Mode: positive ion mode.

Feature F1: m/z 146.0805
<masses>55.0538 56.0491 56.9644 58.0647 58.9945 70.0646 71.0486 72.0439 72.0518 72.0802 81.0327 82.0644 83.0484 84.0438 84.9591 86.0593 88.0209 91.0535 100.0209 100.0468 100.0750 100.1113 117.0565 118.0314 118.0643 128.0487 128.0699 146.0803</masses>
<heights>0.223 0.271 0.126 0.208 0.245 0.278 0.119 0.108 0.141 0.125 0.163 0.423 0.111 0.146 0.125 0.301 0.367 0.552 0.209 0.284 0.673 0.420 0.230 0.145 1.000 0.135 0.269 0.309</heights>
Tentative composition C6H12NO3+. Observed at 5.6 min.

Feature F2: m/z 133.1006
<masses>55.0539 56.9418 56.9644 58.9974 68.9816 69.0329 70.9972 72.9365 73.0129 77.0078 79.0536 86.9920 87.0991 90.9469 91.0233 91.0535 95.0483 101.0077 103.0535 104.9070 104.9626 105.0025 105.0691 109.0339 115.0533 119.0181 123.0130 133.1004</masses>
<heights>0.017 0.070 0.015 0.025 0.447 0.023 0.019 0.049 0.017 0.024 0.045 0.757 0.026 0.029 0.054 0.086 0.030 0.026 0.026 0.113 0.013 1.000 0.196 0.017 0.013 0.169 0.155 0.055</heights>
Tentative composition C10H13+. May be an in-source fragment. Much of the strong signal is not assigned to this ion. Observed at 5.6 min.

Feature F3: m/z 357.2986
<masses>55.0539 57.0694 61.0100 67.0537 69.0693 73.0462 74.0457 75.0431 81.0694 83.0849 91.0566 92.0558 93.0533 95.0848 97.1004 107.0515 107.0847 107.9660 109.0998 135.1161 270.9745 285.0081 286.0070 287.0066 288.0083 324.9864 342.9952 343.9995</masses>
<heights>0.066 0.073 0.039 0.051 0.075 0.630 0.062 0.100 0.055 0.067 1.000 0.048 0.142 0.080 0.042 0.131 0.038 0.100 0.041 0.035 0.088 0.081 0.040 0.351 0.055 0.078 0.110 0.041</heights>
Tentative composition C21H41O4+. Much of the strong signal is not assigned to this ion. Observed at 5.6 min.

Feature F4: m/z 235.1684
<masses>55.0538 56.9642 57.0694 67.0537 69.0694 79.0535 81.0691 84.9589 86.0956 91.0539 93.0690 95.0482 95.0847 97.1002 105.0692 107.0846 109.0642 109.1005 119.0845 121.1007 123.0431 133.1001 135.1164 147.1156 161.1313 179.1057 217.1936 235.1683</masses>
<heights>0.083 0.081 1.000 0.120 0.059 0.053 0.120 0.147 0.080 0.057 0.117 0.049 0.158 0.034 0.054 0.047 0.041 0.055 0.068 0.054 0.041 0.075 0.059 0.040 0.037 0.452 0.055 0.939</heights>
<label>"C4H7+" "" "C4H9+" "C5H7+" "C5H9+" "C6H7+" "C6H9+" "" "" "C7H7+" "C7H9+" "C6H7O+" "C7H11+" "" "C8H9+" "C8H11+" "C7H9O+" "C8H13+" "C9H11+" "C9H13+" "C7H7O2+" "C10H13+" "C10H15+" "C11H15+" "" "C11H15O2+" "" "C15H23O2+ (precursor)"</label>
Tentatively 3,5-Ditert-butyl-4-hydroxybenzaldehyde, CC(C)(C)c1cc(C=O)cc(C(C)(C)C)c1O or a related isomer (C15H22O2, [M+H]+). Estimated probability 0.54. Observed at 5.6 min.
Possible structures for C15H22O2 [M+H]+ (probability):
  36% 3,5-Ditert-butyl-4-hydroxybenzaldehyde, CC(C)(C)c1cc(C=O)cc(C(C)(C)C)c1O
  12% 3,5-Di-tert-butylsalicylaldehyde, CC(C)(C)c1cc(C=O)c(O)c(C(C)(C)C)c1
  52% none of these

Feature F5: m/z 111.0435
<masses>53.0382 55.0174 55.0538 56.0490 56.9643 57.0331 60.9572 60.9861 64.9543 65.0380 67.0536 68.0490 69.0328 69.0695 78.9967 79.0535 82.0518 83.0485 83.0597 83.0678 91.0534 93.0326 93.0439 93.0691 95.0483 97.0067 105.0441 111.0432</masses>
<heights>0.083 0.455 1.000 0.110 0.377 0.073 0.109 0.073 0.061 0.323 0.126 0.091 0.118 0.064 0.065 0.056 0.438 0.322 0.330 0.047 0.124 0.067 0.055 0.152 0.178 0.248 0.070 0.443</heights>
<label>"C4H5+" "C3H3O+" "C4H7+" "" "" "C3H5O+" "" "" "" "C5H5+" "C5H7+" "" "C4H5O+" "" "" "" "" "C5H7O+" "" "" "" "C6H5O+" "" "" "" "" "" "C6H7O2+ (precursor)"</label>
C6H7O2+; most likely C6H6O2 as [M+H]+. No structure assigned. Estimated probability 0.72. Observed at 5.7 min.
Possible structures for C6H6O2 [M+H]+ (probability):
  5% Hydroquinone, Oc1ccc(O)cc1
  4% Resorcinol, Oc1cccc(O)c1
  4% Catechol, Oc1ccccc1O
  87% none of these

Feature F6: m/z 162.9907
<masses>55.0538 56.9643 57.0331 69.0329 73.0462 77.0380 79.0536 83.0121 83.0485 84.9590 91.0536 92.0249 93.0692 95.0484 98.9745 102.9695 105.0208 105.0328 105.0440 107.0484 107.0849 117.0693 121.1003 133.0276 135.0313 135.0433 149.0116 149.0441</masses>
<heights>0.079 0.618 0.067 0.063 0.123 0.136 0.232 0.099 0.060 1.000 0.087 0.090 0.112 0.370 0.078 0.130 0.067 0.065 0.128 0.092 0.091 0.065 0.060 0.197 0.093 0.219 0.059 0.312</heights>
Reads as calcium adduct ion (CaC3H7O5+). Estimated probability 0.51. Observed at 5.7 min.

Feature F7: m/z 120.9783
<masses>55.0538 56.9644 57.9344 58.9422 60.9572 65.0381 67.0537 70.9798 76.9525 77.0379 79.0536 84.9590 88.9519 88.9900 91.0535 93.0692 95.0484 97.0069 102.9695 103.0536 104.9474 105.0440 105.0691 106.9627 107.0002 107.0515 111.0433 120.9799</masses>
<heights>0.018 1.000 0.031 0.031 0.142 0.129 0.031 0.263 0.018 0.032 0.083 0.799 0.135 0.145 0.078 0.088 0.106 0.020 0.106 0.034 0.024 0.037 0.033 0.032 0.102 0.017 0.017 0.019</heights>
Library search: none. Formula: undetermined. Losses from the precursor: CH4O to 88.9519, C2H4O2 to 60.9572. Observed at 5.7 min.

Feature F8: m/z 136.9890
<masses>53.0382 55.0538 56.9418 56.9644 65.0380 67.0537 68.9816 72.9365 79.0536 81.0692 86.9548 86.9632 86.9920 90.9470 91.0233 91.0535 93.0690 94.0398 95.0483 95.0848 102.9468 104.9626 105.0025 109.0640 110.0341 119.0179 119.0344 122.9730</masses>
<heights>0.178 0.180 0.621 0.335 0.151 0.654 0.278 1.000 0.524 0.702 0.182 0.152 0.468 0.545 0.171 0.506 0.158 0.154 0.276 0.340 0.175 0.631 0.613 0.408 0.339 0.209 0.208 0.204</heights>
Reads as iron adduct ion (FeC2H9O3+). A better scan would help confirm this. Estimated probability 0.95. Observed at 5.7 min.

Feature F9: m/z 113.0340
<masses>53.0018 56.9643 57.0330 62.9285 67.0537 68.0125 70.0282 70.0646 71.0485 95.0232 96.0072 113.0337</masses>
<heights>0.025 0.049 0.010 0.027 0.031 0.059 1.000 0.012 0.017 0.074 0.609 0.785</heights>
<label>"" "" "" "" "" "C3H2NO+" "C3H4NO+" "" "" "C4H3N2O+" "C4H2NO2+" "C4H5N2O2+ (precursor)"</label>
[M+H]+ of C4H4N2O2; best candidate, uncertain: Uracil, O=c1cc[nH]c(=O)[nH]1. Likely class: Diazines. Estimated probability 0.61. Observed at 5.7 min.
Possible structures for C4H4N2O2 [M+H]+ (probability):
  61% Uracil, O=c1cc[nH]c(=O)[nH]1
  39% none of these

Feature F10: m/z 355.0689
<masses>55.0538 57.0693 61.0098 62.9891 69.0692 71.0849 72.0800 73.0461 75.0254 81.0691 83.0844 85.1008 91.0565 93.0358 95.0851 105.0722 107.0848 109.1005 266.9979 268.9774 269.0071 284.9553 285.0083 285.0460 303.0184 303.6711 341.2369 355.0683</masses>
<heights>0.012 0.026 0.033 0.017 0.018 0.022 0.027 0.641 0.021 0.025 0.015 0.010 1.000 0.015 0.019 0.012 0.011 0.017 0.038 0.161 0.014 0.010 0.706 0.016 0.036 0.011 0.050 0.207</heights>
Reads as siloxane background ion. Estimated probability 0.95. Observed at 5.7 min.

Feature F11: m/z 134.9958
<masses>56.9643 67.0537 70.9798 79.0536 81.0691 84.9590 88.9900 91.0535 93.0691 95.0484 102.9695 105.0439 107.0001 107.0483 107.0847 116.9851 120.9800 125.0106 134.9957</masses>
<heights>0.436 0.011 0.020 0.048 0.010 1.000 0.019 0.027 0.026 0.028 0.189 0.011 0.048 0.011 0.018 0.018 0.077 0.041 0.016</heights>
Reads as calcium adduct ion (CaC2H7O4+). Estimated probability 0.78. Observed at 5.7 min.

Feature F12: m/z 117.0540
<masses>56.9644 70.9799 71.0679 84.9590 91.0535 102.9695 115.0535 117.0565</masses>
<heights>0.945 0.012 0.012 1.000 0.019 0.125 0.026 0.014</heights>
Tentative composition C5H9O3+. This spectrum alone may not be enough to confirm it. Much of the strong signal is not assigned to this ion. Observed at 5.7 min.

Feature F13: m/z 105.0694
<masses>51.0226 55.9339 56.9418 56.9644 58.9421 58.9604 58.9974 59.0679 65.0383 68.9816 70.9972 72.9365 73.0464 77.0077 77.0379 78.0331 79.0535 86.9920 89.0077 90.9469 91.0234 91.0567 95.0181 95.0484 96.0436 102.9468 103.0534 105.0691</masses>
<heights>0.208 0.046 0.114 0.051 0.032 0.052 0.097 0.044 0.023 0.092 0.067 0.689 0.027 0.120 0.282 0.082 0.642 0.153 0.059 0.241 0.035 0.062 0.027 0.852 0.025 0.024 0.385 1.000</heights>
Tentative composition C8H9+. Observed at 5.7 min.

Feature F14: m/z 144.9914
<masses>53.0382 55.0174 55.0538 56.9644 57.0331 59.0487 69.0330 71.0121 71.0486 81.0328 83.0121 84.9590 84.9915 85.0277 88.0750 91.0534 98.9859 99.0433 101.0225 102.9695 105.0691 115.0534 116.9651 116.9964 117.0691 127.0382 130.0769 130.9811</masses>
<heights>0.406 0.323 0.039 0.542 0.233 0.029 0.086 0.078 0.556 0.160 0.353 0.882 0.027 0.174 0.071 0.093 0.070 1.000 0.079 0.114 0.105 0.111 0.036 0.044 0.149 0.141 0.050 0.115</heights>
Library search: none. Formula: undetermined. Small ions: 83.0121 C4H3O2+, 71.0121 C3H3O2+. Observed at 5.7 min.

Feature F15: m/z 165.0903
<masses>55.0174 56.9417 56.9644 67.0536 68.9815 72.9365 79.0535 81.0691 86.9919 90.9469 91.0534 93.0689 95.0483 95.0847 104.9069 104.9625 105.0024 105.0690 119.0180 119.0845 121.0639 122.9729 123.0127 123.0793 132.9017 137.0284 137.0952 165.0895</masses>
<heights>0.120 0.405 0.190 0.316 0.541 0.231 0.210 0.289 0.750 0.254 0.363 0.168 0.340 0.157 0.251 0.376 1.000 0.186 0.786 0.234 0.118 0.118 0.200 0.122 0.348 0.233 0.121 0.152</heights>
Tentative composition C10H13O2+. This spectrum alone may not be enough to confirm it. Much of the strong signal is not assigned to this ion. Observed at 5.7 min.

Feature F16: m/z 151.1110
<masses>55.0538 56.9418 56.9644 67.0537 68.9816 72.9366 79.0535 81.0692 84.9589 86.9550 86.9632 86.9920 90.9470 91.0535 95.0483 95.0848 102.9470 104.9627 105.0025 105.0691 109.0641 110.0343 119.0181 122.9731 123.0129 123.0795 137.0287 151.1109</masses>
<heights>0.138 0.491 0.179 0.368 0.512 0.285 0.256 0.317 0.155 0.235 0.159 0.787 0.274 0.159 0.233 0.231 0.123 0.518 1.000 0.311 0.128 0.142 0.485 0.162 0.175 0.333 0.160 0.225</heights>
Tentative composition C10H15O+. Much of the strong signal is not assigned to this ion. Observed at 5.7 min.

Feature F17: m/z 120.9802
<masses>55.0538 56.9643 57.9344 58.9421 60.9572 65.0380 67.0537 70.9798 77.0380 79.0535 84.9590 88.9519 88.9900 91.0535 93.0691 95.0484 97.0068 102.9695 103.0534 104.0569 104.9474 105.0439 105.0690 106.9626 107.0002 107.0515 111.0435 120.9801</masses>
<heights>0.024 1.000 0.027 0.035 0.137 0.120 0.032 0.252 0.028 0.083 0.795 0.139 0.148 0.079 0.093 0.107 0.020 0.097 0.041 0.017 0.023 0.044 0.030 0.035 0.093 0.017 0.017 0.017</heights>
Reads as calcium adduct ion (CaCH5O4+). Estimated probability 0.56. Observed at 5.7 min.

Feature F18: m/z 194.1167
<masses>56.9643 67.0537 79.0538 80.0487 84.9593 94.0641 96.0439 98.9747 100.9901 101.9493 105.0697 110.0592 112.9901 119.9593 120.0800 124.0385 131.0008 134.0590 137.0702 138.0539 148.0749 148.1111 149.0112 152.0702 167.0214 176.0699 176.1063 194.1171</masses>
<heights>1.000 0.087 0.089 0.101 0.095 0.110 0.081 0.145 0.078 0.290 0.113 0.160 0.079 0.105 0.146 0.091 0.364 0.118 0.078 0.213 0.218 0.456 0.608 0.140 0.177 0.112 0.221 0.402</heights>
Tentative composition C11H16NO2+. Observed at 5.7 min.

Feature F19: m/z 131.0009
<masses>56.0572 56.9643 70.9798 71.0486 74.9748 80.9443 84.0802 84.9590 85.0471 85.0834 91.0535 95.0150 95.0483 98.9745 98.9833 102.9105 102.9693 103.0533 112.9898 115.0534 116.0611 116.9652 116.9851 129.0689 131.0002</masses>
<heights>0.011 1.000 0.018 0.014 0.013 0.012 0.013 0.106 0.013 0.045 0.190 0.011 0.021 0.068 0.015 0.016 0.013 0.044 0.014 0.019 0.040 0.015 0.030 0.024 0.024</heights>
Reads as calcium adduct ion (CaC3H7O3+). Estimated probability 0.85. Observed at 5.7 min.

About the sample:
Instrument: Orbitrap Fusion Lumos
Study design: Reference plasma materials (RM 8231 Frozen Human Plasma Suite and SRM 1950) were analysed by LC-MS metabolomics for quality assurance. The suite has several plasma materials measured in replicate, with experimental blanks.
Run type: blank
Method: C18 HSS T3, positive mode
Data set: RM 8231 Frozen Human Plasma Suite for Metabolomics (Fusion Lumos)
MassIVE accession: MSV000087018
